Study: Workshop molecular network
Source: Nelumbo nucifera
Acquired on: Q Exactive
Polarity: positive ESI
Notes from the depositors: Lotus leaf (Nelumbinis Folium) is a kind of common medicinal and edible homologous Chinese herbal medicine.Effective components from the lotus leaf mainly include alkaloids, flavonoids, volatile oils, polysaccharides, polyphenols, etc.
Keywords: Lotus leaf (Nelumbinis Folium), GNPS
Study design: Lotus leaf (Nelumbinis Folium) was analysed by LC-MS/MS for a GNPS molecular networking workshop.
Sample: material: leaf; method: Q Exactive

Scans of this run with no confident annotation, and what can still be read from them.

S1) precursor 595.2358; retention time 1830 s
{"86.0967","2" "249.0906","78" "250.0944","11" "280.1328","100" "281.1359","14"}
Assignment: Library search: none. No formula scored well.

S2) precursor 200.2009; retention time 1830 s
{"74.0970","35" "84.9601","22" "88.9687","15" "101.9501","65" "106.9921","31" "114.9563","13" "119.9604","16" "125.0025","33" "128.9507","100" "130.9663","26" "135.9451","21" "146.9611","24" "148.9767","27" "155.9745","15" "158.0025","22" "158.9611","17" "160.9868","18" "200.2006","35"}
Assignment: Likely formula C12H25NO ([M+H]+, ion C12H26NO+). Some main peaks are unassigned, so the spectrum may be mixed.

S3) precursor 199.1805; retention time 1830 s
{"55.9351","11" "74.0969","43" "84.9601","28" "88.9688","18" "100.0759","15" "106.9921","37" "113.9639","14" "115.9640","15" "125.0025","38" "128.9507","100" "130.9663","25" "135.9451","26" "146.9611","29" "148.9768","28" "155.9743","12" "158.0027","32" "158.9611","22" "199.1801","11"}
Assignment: Best ion formula, uncertain: C11H23N2O+. The call may need more than this one scan. Some main peaks are unassigned, so the spectrum may be mixed.

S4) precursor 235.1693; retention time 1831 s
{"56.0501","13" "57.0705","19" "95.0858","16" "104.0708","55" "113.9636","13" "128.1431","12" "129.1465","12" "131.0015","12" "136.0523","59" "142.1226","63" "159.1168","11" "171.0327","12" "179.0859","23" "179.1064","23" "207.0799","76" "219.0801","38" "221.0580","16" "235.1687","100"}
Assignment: Likely formula C15H22O2 ([M+H]+, ion C15H23O2+).

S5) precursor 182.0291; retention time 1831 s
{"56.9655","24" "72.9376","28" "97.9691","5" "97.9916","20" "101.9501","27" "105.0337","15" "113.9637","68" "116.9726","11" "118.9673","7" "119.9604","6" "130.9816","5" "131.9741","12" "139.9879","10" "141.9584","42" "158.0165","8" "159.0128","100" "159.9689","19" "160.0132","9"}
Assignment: Reads as inorganic or metal-containing ion.

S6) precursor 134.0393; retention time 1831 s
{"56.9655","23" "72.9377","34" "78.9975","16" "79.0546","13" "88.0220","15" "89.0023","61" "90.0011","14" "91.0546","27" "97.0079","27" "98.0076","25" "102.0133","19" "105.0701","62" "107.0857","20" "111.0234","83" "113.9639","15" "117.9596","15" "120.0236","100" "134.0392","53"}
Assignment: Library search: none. No formula scored well. Mass differences fit CH4O to 102.0133.

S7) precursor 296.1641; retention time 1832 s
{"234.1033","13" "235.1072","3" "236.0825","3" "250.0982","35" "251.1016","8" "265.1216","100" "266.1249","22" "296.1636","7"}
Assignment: Ion formula C19H22NO2+; adduct and structure open.

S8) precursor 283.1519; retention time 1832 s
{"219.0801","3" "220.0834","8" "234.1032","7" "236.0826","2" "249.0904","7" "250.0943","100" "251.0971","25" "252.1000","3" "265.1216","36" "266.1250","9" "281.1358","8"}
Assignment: Probably not a sample metabolite as such: calcium adduct ion, CaC13H27N2S+.

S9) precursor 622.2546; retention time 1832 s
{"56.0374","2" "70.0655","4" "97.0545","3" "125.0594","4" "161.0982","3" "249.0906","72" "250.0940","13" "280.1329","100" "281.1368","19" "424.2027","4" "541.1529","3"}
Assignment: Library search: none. Formula candidates: C31H39F3N3O5S+, score 0.35.

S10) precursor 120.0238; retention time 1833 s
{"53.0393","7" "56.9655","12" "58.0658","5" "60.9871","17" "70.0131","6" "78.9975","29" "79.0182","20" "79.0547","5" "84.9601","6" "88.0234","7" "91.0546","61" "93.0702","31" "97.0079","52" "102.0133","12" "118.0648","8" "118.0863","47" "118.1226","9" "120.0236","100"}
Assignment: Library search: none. No formula scored well. Mass differences fit H2O to 102.0133.

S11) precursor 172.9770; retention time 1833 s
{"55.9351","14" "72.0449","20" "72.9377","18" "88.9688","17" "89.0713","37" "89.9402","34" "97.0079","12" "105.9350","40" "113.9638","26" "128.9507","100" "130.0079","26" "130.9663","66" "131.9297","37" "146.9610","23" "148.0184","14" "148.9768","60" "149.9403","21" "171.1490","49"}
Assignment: Reads as inorganic or metal-containing ion.

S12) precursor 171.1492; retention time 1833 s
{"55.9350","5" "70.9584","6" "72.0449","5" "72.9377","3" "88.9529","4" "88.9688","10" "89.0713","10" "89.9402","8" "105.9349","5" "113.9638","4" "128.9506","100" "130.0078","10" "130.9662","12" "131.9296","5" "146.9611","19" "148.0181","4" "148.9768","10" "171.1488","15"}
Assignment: Best ion formula, uncertain: C9H19N2O+. The call may need more than this one scan. Some main peaks are unassigned, so the spectrum may be mixed.

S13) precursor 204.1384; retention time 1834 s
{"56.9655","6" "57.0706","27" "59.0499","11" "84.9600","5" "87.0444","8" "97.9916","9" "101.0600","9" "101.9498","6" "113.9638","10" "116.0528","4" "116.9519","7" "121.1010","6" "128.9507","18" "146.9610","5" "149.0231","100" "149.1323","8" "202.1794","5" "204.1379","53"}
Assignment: Best ion formula, uncertain: C13H18NO+. The call may need more than this one scan. Some main peaks are unassigned, so the spectrum may be mixed.

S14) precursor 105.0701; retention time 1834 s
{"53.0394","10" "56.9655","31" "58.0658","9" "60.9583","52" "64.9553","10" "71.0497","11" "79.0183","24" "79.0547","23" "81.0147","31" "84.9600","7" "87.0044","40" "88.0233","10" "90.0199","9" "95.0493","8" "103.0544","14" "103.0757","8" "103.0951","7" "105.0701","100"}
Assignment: Best ion formula, uncertain: C8H9+. The call may need more than this one scan. Some main peaks are unassigned, so the spectrum may be mixed.

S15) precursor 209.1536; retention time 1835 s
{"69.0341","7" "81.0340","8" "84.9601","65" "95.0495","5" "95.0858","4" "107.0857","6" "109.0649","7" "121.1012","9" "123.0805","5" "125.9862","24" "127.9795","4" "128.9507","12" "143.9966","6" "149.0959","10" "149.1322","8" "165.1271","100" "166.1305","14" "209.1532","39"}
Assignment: Ion formula C13H21O2+; adduct and structure open.

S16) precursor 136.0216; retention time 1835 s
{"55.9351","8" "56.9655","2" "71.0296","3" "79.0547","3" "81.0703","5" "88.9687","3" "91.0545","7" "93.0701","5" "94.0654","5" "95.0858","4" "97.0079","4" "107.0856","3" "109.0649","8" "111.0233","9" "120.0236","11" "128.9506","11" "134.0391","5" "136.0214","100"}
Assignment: Best ion formula, uncertain: C7H6NS+. The call may need more than this one scan.

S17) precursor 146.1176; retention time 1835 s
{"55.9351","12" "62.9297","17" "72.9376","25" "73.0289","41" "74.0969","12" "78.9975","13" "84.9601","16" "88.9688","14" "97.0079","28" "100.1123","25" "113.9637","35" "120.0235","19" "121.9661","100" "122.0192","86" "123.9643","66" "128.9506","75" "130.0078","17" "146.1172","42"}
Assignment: Best ion formula, uncertain: C7H16NO2+. Some main peaks are unassigned, so the spectrum may be mixed.

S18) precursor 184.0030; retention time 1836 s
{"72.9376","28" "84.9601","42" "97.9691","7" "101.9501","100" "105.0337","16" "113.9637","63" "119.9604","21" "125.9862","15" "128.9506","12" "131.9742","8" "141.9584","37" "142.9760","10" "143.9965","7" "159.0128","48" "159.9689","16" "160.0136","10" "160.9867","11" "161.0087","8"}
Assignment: Reads as inorganic or metal-containing ion.

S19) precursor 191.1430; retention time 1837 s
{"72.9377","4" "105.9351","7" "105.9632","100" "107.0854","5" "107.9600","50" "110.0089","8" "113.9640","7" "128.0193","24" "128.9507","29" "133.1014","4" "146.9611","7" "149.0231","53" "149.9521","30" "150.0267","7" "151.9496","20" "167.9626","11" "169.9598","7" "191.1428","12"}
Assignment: Best ion formula, uncertain: C13H19O+. Some main peaks are unassigned, so the spectrum may be mixed.

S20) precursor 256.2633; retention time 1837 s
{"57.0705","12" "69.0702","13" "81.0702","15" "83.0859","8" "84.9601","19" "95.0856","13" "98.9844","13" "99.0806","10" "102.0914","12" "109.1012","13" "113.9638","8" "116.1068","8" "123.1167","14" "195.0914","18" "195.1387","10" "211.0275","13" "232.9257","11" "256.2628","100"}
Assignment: Ion formula C16H34NO+; adduct and structure open.
Annotated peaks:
- m/z 57.0705 C4H9+
- m/z 69.0702 C5H9+
- m/z 81.0702 C6H9+
- m/z 83.0859 C6H11+
- m/z 95.0856 C7H11+
- m/z 99.0806 C6H11O+
- m/z 109.1012 C8H13+
- m/z 123.1167 C9H15+
- m/z 256.2628 precursor

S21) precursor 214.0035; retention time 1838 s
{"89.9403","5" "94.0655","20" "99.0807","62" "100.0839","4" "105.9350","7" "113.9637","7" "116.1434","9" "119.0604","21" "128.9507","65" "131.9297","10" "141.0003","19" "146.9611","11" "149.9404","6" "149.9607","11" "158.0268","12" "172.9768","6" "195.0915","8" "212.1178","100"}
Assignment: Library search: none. No formula scored well.

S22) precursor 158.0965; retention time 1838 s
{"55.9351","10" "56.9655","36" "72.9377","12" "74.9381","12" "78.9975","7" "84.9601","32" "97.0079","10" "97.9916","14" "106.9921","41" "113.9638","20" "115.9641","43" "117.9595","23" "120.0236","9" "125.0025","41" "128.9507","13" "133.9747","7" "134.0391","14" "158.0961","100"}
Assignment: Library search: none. No formula scored well.

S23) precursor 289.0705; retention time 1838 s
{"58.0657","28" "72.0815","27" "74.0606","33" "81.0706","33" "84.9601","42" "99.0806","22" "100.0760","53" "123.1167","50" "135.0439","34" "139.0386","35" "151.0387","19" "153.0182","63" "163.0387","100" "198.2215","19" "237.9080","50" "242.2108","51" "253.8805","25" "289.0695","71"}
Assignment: Ion formula C15H13O6+; adduct and structure open.

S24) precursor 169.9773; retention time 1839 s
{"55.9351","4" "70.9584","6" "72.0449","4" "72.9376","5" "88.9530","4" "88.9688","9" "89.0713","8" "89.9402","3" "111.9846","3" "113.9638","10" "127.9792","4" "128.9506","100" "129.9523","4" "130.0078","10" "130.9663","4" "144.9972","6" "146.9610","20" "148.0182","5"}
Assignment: Reads as inorganic or metal-containing ion.

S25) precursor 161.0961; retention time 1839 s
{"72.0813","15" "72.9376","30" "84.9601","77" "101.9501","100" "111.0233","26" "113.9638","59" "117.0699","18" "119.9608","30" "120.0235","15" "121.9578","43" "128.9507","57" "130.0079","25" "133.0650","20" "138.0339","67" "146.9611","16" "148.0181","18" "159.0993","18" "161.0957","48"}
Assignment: Ion formula C11H13O+; adduct and structure open. Possibly formed in the source. Some main peaks are unassigned, so the spectrum may be mixed.
